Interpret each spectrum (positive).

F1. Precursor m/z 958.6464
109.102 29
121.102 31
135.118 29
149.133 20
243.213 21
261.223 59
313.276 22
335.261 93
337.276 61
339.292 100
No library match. No confident formula. tR 1084 s.

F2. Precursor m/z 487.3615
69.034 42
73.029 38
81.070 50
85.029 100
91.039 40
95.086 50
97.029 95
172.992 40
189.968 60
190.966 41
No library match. No confident formula. Fragments with one fitting formula: 97.029 C5H5O2+, 95.086 C7H11+, 91.039 C3H7O3+, 85.029 C4H5O2+, 81.070 C6H9+, 73.029 C3H5O2+, 69.034 C4H5O+. tR 1108 s.

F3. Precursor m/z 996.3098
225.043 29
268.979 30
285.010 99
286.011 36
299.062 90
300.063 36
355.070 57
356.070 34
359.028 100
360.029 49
Reads as siloxane background ion. Confidence 0.95. tR 1045 s.

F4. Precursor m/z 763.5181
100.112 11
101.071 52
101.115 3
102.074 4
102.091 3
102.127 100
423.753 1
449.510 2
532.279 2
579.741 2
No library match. No confident formula. Fragments with one fitting formula: 102.127 C6H16N+, 101.071 C4H9N2O+, 100.112 C6H14N+. tR 1075 s.

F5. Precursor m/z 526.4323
84.960 6
89.059 100
95.086 7 C7H11+
133.086 50
177.113 6
214.919 14
232.929 12
250.900 7
251.897 9
268.875 7
Tentative composition C27H60NO8+. The call may need more than this one scan. Confidence 0.76. tR 1108 s.
Possible structures for C27H56O8 [M+NH4]+ (probability): CCCCCCCCCCCCCOCCOCCOCCOCCOCCOCCOCCO: 13%; CC(C)CCCCCCCCCCOCCOCCOCCOCCOCCOCCOCCO: 10%; other: 77%

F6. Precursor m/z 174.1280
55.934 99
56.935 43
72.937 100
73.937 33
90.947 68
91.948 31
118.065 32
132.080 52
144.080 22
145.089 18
Tentative composition C12H16N+. The call may need more than this one scan. Some main peaks are unassigned, so the spectrum may be mixed. tR 1154 s.

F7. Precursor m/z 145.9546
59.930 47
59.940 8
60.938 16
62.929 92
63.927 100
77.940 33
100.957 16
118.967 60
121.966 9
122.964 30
Reads as inorganic or metal-containing ion. Confidence 0.80. tR 1108 s.

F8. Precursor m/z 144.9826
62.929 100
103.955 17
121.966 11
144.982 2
Reads as inorganic or metal-containing ion. Confidence 0.80. tR 1041 s.

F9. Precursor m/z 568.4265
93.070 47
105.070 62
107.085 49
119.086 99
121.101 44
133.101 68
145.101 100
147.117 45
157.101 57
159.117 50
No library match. No confident formula. Fragments with one fitting formula: 159.117 C12H15+, 157.101 C12H13+, 147.117 C11H15+, 145.101 C11H13+, 133.101 C10H13+, 121.101 C9H13+, 119.086 C9H11+, 107.085 C8H11+, 105.070 C8H9+, 93.070 C7H9+. tR 1010 s.

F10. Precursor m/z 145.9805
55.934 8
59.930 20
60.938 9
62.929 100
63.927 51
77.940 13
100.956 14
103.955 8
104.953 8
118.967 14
Reads as inorganic or metal-containing ion. Confidence 0.80. tR 1109 s.

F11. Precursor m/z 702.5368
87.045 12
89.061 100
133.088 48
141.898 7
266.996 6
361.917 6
Tentative composition C35H76NO12+. tR 1078 s.

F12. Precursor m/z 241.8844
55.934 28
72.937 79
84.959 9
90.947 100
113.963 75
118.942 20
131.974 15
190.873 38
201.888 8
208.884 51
Reads as inorganic or metal-containing ion. Confidence 0.80. tR 1138 s.

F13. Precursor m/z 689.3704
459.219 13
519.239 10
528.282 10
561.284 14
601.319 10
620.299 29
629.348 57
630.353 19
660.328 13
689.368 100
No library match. No confident formula. Losses from the precursor: C2H4O2 to 629.348. tR 1049 s.

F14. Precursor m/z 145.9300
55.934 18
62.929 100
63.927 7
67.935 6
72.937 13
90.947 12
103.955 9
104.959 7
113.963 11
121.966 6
Reads as inorganic or metal-containing ion. Confidence 0.80. tR 1118 s.

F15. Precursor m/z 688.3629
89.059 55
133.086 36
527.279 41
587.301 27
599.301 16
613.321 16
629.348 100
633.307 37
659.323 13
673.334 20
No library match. No confident formula. Fragments with one fitting formula: 133.086 C6H13O3+, 89.059 C4H9O2+. tR 1062 s.

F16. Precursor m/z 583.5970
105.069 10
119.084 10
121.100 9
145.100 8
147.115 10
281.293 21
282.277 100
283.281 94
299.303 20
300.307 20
Tentative composition C36H76N3O2+. The selected precursor is its M+1 isotope peak. tR 1005 s.

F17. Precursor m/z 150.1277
54.687 2
76.694 2
86.127 3
90.328 3
100.166 2
121.088 12 C8H11N+•
135.104 70 C9H13N+•
150.128 100 precursor
Composition C10H16N+; not identified further. Confidence 1.00. tR 1087 s.

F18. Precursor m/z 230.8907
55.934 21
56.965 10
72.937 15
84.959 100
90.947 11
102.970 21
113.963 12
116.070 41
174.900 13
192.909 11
Reads as inorganic or metal-containing ion. Confidence 0.80. tR 1125 s.

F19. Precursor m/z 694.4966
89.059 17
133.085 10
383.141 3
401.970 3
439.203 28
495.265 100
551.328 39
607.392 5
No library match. No confident formula. Fragments with one fitting formula: 133.085 C6H13O3+, 89.059 C4H9O2+. tR 1074 s.

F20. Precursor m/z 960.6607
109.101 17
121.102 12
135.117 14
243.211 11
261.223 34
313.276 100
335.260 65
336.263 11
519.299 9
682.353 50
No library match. No confident formula. Fragments with one fitting formula: 109.101 C8H13+. tR 1084 s.

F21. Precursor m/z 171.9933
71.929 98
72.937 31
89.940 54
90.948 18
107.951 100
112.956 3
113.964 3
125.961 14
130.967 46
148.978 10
Reads as inorganic or metal-containing ion. Confidence 0.80. tR 1150 s.

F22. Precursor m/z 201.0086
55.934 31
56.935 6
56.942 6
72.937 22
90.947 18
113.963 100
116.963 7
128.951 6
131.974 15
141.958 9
Reads as inorganic or metal-containing ion. Confidence 0.80. tR 1113 s.

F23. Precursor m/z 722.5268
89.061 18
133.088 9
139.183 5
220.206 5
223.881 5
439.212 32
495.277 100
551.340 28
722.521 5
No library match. Candidate ion formulas, none certain: C47H68N3O3+ 0.12. tR 1074 s.

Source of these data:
Organism: Piper arboreum
Study design: Test dataset for a metabolomics workshop on feature-based molecular networking. Extracts of three Piper species were analysed by untargeted LC-MS/MS with blanks and system suitability runs.
Method: Orbitrap ID-X, LC-MS/MS
Project: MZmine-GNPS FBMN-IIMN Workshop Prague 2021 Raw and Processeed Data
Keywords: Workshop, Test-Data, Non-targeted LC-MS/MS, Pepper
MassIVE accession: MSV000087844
